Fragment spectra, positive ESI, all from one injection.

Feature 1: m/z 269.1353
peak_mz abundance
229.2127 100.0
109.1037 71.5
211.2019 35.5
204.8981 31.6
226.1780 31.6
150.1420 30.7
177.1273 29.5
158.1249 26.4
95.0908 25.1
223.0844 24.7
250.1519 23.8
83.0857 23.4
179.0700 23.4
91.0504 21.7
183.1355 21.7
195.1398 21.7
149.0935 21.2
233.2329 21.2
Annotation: Composition C12H22NaO5+; not identified further. This ion alone may not settle the call. Some main peaks are unassigned, so the spectrum may be mixed. RT 4.0 min.

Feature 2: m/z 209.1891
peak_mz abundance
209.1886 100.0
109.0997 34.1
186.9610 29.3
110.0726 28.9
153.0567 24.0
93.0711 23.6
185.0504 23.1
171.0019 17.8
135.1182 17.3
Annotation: Best ion formula, uncertain: C14H25O+. RT 5.5 min.

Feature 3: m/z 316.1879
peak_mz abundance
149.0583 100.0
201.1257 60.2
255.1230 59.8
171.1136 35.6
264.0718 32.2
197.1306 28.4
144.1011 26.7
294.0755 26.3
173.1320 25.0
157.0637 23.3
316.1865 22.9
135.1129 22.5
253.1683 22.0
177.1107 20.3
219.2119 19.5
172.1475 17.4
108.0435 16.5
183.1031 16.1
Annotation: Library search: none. Formula candidates: C19H26NO3+ (58% of fragment height). Small ions: 173.1320 C13H17+. RT 2.0 min.

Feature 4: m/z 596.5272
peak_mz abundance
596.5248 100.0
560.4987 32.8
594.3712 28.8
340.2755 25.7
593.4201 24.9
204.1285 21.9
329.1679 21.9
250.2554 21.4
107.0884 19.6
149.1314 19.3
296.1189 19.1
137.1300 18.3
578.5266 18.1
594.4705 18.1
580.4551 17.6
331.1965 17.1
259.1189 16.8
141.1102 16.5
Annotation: Best ion formula, uncertain: C36H70NO5+. This ion alone may not settle the call. Some main peaks are unassigned, so the spectrum may be mixed. RT 8.4 min.

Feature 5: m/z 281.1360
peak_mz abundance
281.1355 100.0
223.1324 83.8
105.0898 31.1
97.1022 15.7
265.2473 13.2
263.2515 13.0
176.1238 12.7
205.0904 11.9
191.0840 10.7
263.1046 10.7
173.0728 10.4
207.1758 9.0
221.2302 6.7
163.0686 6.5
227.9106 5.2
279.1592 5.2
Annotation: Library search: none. Formula candidates: C15H21O5+ (39% of fragment height). Small ions: 105.0898 C5H13O2+, 97.1022 C7H13+. RT 3.6 min.

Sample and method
Organism: Homo sapiens
MS platform: maXis
Preparation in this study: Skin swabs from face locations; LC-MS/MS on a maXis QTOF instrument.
Time: day 14, 88 hours after use
Treatment: Colgate facial cleanser
Material: facial skin swab
Study: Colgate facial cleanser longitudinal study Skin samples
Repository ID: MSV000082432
